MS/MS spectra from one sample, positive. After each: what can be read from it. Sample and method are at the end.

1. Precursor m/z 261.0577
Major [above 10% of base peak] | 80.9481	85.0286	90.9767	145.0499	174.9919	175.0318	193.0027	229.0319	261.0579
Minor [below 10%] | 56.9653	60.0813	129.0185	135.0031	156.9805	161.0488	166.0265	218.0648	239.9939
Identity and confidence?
Ion formula probably C8H14NaO8+. This scan alone may not settle the call. Elutes at 27 s.

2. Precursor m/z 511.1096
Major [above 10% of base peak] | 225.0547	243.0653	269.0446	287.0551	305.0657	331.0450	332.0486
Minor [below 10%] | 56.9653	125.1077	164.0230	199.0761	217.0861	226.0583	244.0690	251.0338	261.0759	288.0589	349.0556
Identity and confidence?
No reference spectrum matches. Ranked ion formulas (unconfirmed): C23H19N4O10+ (94% of fragment height). Precursor loses C6H12O6 to 331.0450. Elutes at 26 s.

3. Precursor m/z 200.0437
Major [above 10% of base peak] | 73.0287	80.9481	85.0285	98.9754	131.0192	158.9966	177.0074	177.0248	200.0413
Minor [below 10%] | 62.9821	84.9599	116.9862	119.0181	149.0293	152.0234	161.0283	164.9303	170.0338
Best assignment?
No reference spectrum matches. No confident formula. Precursor loses CH2O to 170.0338. Elutes at 21 s.

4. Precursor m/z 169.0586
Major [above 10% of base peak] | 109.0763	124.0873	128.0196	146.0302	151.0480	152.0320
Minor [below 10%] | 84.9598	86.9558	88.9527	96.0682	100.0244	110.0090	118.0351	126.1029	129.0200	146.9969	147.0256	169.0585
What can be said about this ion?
Composition C5H10N2NaO3+; not identified further. This scan alone may not settle the call. Much of the strong signal is not assigned to this ion. Elutes at 26 s.

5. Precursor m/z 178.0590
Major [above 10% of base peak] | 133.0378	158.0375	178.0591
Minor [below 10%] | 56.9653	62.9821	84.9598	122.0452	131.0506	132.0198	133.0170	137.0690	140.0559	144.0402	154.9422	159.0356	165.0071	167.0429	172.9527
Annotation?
Composition C6H9N3NaO2+; not identified further. Elutes at 21 s.

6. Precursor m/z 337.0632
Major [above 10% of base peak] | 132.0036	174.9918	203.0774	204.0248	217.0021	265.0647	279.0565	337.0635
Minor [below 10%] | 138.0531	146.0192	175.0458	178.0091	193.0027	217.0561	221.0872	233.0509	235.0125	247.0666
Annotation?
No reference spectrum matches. No confident formula. Elutes at 27 s.

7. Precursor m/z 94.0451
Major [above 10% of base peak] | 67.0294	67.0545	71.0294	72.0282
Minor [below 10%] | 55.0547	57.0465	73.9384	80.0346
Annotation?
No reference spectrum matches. No confident formula. Elutes at 13 s.

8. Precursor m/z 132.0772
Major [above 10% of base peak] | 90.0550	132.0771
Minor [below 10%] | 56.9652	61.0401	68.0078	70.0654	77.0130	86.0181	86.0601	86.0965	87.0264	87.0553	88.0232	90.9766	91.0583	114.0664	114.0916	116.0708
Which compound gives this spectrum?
Likely Creatine, CN(CC(=O)O)C(=N)N (C4H9N3O2, [M+H]+). Estimated probability 0.87. Elutes at 17 s.
Possible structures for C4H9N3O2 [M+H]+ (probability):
  Creatine, CN(CC(=O)O)C(=N)N 0.87
  other 0.13

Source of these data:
Species: Mus musculus
Acquired on: Q Exactive
Time: 10 weeks
Material: blood plasma
Title: 2018 Mouse intermittent hypoxia (IH) - Blood plasma
Keywords: intermittent hypoxia, Blood plasma
